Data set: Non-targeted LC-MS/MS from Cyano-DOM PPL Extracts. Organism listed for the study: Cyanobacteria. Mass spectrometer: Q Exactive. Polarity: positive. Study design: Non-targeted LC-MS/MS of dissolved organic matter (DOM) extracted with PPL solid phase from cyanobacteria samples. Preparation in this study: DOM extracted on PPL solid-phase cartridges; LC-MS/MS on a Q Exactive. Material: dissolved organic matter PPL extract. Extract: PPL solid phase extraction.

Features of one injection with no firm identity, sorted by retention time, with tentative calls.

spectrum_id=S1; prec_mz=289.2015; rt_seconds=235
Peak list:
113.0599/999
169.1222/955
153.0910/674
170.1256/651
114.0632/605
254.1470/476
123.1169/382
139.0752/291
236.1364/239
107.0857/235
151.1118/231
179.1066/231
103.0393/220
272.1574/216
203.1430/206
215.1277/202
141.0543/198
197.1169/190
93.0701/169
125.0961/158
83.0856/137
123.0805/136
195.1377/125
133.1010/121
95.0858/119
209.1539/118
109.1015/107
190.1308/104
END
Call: Tentative composition C15H29O5+.
Fragment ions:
  83.0856: C6H11+
  93.0701: C7H9+
  95.0858: C7H11+
  103.0393: C4H7O3+
  107.0857: C8H11+
  109.1015: C8H13+
  113.0599: C6H9O2+
  123.0805: C8H11O+
  123.1169: C9H15+
  125.0961: C8H13O+
  133.1010: C10H13+
  139.0752: C8H11O2+
  141.0543: C7H9O3+
  151.1118: C10H15O+
  153.0910: C9H13O2+
  169.1222: C10H17O2+
  195.1377: C12H19O2+ (C3H10O3 lost)
  203.1430: C14H19O+ (CH10O4 lost)
  209.1539: C13H21O2+ (C2H8O3 lost)
  215.1277: C11H19O4+ (C4H10O lost)

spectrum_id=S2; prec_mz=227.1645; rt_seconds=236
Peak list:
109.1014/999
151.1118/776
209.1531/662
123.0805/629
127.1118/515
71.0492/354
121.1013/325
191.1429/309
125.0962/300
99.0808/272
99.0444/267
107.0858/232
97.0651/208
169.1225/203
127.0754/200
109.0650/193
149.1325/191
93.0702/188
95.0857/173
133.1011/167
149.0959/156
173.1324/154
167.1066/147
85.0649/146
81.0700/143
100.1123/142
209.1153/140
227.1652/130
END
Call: Ion C13H23O3+, likely [M+H]+ of C13H22O3; structure open.
Chance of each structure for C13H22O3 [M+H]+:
  6,6-dimethyl-2,5,10-undecanetrione, CC(=O)CCCC(C)(C)C(=O)CCC(C)=O (19%)
  none of these (81%)
Fragment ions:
  71.0492: C4H7O+
  81.0700: C6H9+
  85.0649: C5H9O+
  93.0702: C7H9+
  95.0857: C7H11+
  97.0651: C6H9O+
  99.0444: C5H7O2+
  99.0808: C6H11O+
  107.0858: C8H11+
  109.0650: C7H9O+
  109.1014: C8H13+
  121.1013: C9H13+
  123.0805: C8H11O+
  125.0962: C8H13O+
  127.0754: C7H11O2+
  127.1118: C8H15O+
  133.1011: C10H13+ (C3H10O3 lost)
  149.0959: C10H13O+ (C3H10O2 lost)
  149.1325: C11H17+ (C2H6O3 lost)
  151.1118: C10H15O+ (C3H8O2 lost)
  167.1066: C10H15O2+ (C3H8O lost)
  169.1225: C10H17O2+ (C3H6O lost)
  173.1324: C13H17+ (3 H2O lost)
  191.1429: C13H19O+ (2 H2O lost)
  209.1531: C13H21O2+ (H2O lost)
  227.1652: precursor

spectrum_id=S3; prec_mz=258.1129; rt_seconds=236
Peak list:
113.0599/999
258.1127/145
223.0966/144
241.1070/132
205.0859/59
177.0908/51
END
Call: Formula candidates: C15H16NO3+ 0.78. If right, neutral C15H15NO3, [M+H]+. If C15H16NO3+: peaks explained: 205.0859 C12H13O3+, 177.0908 C11H13O2+, 113.0599 C6H9O2+.

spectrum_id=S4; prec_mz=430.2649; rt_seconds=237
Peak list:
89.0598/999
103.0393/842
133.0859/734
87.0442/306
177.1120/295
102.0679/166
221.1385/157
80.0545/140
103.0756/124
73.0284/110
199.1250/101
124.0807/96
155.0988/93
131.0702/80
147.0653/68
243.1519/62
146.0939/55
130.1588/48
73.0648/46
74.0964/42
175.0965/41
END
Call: Ion C18H40NO10+, likely [M+NH4]+ of C18H36O10; structure open.
Chance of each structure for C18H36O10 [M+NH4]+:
  CCOC(=O)COCCOCCOCCOCCOCCOCCOCCO (6%)
  COC(=O)CCOCCOCCOCCOCCOCCOCCOCCO (6%)
  none of these (88%)
Fragment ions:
  73.0284: C3H5O2+
  73.0648: C4H9O+
  87.0442: C4H7O2+
  89.0598: C4H9O2+
  103.0393: C4H7O3+
  103.0756: C5H11O2+
  131.0702: C6H11O3+
  133.0859: C6H13O3+
  147.0653: C6H11O4+
  175.0965: C8H15O4+
  177.1120: C8H17O4+
  221.1385: C10H21O5+

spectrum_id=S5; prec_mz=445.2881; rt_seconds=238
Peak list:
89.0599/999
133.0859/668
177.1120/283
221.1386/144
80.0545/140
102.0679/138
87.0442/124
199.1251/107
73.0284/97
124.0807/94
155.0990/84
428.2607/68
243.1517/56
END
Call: Low-mass fragments fit 89.0599 C4H9O2+, 87.0442 C4H7O2+, 73.0284 C3H5O2+. Often a marker: 89.0599 (polyethylene glycol unit); isomers are possible.

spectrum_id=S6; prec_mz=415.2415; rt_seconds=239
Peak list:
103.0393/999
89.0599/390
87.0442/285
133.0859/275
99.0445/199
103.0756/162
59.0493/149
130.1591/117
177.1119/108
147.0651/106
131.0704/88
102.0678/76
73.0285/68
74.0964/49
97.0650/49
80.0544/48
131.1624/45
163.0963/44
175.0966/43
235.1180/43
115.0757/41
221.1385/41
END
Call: Low-mass fragments fit 130.1591 C8H20N+, 103.0756 C5H11O2+, 103.0393 C4H7O3+, 99.0445 C5H7O2+, 89.0599 C4H9O2+, 87.0442 C4H7O2+, 73.0285 C3H5O2+, 59.0493 C3H7O+. Often a marker: 89.0599 (polyethylene glycol unit); isomers are possible.

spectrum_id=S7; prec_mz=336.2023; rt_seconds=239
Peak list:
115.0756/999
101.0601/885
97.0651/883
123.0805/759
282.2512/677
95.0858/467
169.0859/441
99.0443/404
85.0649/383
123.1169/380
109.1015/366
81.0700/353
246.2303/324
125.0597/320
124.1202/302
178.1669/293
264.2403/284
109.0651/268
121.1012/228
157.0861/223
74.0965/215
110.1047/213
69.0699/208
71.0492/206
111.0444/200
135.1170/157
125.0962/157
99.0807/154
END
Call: Ion formula C15H30NO7+; adduct and structure open. A better scan would help confirm this.
Fragment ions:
  69.0699: C5H9+
  71.0492: C4H7O+
  81.0700: C6H9+
  85.0649: C5H9O+
  95.0858: C7H11+
  97.0651: C6H9O+
  99.0443: C5H7O2+
  99.0807: C6H11O+
  101.0601: C5H9O2+
  109.0651: C7H9O+
  109.1015: C8H13+
  111.0444: C6H7O2+
  115.0756: C6H11O2+
  121.1012: C9H13+
  123.0805: C8H11O+
  123.1169: C9H15+
  125.0597: C7H9O2+
  125.0962: C8H13O+
  135.1170: C10H15+
  157.0861: C8H13O3+
  169.0859: C9H13O3+

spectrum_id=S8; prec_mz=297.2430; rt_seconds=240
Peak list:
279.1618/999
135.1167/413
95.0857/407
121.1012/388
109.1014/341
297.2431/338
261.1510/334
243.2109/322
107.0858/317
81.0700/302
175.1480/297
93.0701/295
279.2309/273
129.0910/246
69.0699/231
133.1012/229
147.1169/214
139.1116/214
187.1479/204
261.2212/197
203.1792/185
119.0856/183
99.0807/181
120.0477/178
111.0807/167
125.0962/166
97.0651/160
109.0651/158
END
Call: Ion formula C18H33O3+; adduct and structure open.
Fragment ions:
  69.0699: C5H9+
  81.0700: C6H9+
  93.0701: C7H9+
  95.0857: C7H11+
  97.0651: C6H9O+
  99.0807: C6H11O+
  107.0858: C8H11+
  109.0651: C7H9O+
  109.1014: C8H13+
  111.0807: C7H11O+
  119.0856: C9H11+
  121.1012: C9H13+
  125.0962: C8H13O+
  129.0910: C7H13O2+
  133.1012: C10H13+
  135.1167: C10H15+
  139.1116: C9H15O+
  147.1169: C11H15+
  203.1792: C15H23+ (C3H10O3 lost)
  243.2109: C18H27+ (3 H2O lost)
  261.2212: C18H29O+ (2 H2O lost)
  279.2309: C18H31O2+ (H2O lost)
  297.2431: precursor

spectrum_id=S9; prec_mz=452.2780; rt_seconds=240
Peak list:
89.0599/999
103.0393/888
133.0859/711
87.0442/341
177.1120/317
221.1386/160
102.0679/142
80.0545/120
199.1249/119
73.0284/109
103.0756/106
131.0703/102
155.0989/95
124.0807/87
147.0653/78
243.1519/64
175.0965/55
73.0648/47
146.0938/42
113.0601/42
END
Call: Formula candidates: C21H43NO7P+ 0.53. If right, neutral C21H42NO7P, [M+H]+. If C21H43NO7P+: main product ions: 177.1120 C8H17O4+, 175.0965 C8H15O4+, 147.0653 C6H11O4+, 133.0859 C6H13O3+, 131.0703 C6H11O3+, 113.0601 C6H9O2+, 103.0756 C5H11O2+, 103.0393 C4H7O3+, 89.0599 C4H9O2+, 87.0442 C4H7O2+, 73.0648 C4H9O+, 73.0284 C3H5O2+.

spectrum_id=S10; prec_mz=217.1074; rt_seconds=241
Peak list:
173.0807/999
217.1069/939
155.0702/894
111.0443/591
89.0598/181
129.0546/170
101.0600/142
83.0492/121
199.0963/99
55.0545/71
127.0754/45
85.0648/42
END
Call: Ion C10H17O5+, likely [M+H]+ of C10H16O5; structure open.
Chance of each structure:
  Lactone G (AA-DEG), O=C1CCCCC(=O)OCCOCCO1 as [M+H]+ (29%)
  bis(2-hydroxyethyl) hexanedioate, O=C(CCCCC(=O)OCCO)OCCO as [M+H-H2O]+ (5%)
  none of these (66%)
Fragment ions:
  55.0545: C4H7+
  83.0492: C5H7O+
  85.0648: C5H9O+
  89.0598: C4H9O2+
  101.0600: C5H9O2+
  111.0443: C6H7O2+
  127.0754: C7H11O2+ (C3H6O3 lost)
  129.0546: C6H9O3+ (C4H8O2 lost)
  155.0702: C8H11O3+ (C2H6O2 lost)
  173.0807: C8H13O4+ (C2H4O lost)
  199.0963: C10H15O4+ (H2O lost)
  217.1069: precursor

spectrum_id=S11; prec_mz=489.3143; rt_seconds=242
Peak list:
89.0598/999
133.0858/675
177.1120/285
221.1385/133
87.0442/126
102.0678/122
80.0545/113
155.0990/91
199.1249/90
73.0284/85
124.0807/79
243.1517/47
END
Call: Low-mass fragments fit 89.0598 C4H9O2+, 87.0442 C4H7O2+, 73.0284 C3H5O2+. Often a marker: 89.0598 (polyethylene glycol unit); isomers are possible.

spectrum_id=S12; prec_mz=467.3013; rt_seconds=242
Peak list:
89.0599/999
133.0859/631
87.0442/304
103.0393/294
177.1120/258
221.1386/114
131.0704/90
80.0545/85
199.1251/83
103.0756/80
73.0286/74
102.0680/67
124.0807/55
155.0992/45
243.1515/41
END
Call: Formula candidates: C26H43O7+ 0.83. If C26H43O7+: main product ions: 131.0704 C6H11O3+, 103.0756 C5H11O2+, 103.0393 C4H7O3+, 87.0442 C4H7O2+, 73.0286 C3H5O2+.

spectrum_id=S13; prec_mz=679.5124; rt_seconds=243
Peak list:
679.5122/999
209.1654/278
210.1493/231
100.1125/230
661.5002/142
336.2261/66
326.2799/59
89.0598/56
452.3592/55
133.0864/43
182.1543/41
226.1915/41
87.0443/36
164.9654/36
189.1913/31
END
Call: Ion C36H67N6O6+, likely [M+H]+ of C36H66N6O6; structure open.
Chance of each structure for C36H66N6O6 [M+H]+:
  O=C1CCCCC(=O)NCCCCCCNC(=O)CCCCC(=O)NCCCCCCNC(=O)CCCCC(=O)NCCCCCCN1 (45%)
  O=C1CCCCCNC(=O)CCCCCNC(=O)CCCCCNC(=O)CCCCCNC(=O)CCCCCNC(=O)CCCCCN1 (4%)
  none of these (51%)
Fragment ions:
  87.0443: C4H7O2+
  100.1125: C6H14N+
  182.1543: C11H20NO+
  209.1654: C12H21N2O+
  210.1493: C12H20NO2+
  226.1915: C12H24N3O+
  326.2799: C18H36N3O2+
  452.3592: C24H46N5O3+
  661.5002: C36H65N6O5+ (H2O lost)
  679.5122: precursor

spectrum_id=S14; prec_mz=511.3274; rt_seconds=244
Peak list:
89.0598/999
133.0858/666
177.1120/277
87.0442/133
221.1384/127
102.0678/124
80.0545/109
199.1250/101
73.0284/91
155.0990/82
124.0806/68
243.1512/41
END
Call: Low-mass fragments fit 89.0598 C4H9O2+, 87.0442 C4H7O2+, 73.0284 C3H5O2+. Often a marker: 89.0598 (polyethylene glycol unit); isomers are possible.

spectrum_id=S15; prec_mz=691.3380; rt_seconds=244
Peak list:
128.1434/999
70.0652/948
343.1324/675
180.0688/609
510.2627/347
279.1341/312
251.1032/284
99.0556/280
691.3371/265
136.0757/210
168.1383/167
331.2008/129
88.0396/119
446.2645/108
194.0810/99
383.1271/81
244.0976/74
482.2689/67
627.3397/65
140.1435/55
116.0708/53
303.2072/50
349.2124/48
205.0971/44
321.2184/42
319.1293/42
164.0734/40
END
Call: Tentatively Microginin 690, CCCCCCCC(N)C(O)C(=O)NC(Cc1ccc(O)cc1)C(=O)N(C)C(CC[S+](C)[O-])C(=O)NC(Cc1ccc(O)cc1)C(=O)O or a related isomer (C34H50N4O9S, [M+H]+). Class: Peptidomimetics.
Chance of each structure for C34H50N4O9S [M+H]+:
  Microginin 690, CCCCCCCC(N)C(O)C(=O)NC(Cc1ccc(O)cc1)C(=O)N(C)C(CC[S+](C)[O-])C(=O)NC(Cc1ccc(O)cc1)C(=O)O (68%)
  none of these (32%)
Fragment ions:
  70.0652: C4H8N+
  88.0396: C3H6NO2+
  99.0556: C4H7N2O+
  116.0708: C5H10NO2+
  128.1434: C8H18N+
  136.0757: C8H10NO+
  140.1435: C9H18N+
  164.0734: C6H14NO2S+
  168.1383: C10H18NO+
  180.0688: C6H14NO3S+
  194.0810: C10H12NO3+
  205.0971: C11H13N2O2+
  251.1032: C12H15N2O4+
  279.1341: C14H19N2O4+
  303.2072: C18H27N2O2+
  321.2184: C18H29N2O3+
  331.2008: C19H27N2O3+
  349.2124: C19H29N2O4+
  383.1271: C17H23N2O6S+
  691.3371: precursor

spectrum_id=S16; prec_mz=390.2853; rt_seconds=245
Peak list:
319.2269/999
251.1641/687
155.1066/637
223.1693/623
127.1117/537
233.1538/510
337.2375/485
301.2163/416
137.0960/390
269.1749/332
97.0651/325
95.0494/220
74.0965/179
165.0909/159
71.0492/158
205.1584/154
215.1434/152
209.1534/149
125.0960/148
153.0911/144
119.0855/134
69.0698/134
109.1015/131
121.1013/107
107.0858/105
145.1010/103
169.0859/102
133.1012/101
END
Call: Ion C20H40NO6+, likely [M+NH4]+ of C20H36O6; structure open. A better scan would help confirm this.
Fragment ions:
  69.0698: C5H9+
  71.0492: C4H7O+
  95.0494: C6H7O+
  97.0651: C6H9O+
  107.0858: C8H11+
  109.1015: C8H13+
  119.0855: C9H11+
  121.1013: C9H13+
  125.0960: C8H13O+
  127.1117: C8H15O+
  133.1012: C10H13+
  137.0960: C9H13O+
  145.1010: C11H13+
  153.0911: C9H13O2+
  155.1066: C9H15O2+
  165.0909: C10H13O2+
  169.0859: C9H13O3+
  205.1584: C14H21O+
  209.1534: C13H21O2+
  301.2163: C20H29O2+ (H11NO4 lost)
  319.2269: C20H31O3+ (H9NO3 lost)
  337.2375: C20H33O4+ (2 H2O + NH3 lost)

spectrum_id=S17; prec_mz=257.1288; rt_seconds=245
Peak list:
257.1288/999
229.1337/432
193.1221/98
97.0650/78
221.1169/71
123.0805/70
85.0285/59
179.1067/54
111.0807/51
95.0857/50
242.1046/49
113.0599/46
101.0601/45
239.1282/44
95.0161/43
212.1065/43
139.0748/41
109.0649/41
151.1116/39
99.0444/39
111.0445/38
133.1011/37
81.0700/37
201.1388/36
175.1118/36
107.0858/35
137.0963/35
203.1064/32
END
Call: Tentative composition C15H17N2O2+. This spectrum alone may not be enough to confirm it.
Fragment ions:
  81.0700: C6H9+
  85.0285: C4H5O2+
  95.0857: C7H11+
  97.0650: C6H9O+
  99.0444: C5H7O2+
  101.0601: C5H9O2+
  107.0858: C8H11+
  109.0649: C7H9O+
  111.0445: C6H7O2+
  111.0807: C7H11O+
  113.0599: C6H9O2+
  123.0805: C8H11O+
  133.1011: C10H13+
  137.0963: C9H13O+
  139.0748: C8H11O2+
  175.1118: C12H15O+ (C3H2N2O lost)
  179.1067: C11H15O2+ (C4H2N2 lost)
  201.1388: C13H17N2+ (C2O2 lost)
  203.1064: C13H15O2+ (C2H2N2 lost)
  212.1065: C14H14NO+ (CH3NO lost)
  229.1337: C14H17N2O+ (CO lost)
  242.1046: C14H14N2O2+•
  257.1288: precursor

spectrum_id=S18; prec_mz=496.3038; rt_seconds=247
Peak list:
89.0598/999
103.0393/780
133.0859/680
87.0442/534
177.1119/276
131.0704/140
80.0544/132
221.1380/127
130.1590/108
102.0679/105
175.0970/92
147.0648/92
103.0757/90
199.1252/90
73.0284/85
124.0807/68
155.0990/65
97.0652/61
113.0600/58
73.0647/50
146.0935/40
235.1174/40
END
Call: Formula candidates: C23H47NO8P+ 0.55. If right, neutral C23H46NO8P, [M+H]+. If C23H47NO8P+: main product ions: 221.1380 C10H21O5+, 177.1119 C8H17O4+, 175.0970 C8H15O4+, 147.0648 C6H11O4+, 133.0859 C6H13O3+, 131.0704 C6H11O3+, 130.1590 C8H20N+, 113.0600 C6H9O2+, 103.0757 C5H11O2+, 103.0393 C4H7O3+, 97.0652 C6H9O+, 89.0598 C4H9O2+, 87.0442 C4H7O2+, 73.0647 C4H9O+, 73.0284 C3H5O2+.

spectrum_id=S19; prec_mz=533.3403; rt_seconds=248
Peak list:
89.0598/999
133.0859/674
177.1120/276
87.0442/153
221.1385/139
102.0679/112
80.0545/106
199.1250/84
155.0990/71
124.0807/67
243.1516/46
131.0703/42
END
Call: Low-mass fragments fit 89.0598 C4H9O2+, 87.0442 C4H7O2+. Often a marker: 89.0598 (polyethylene glycol unit); isomers are possible.
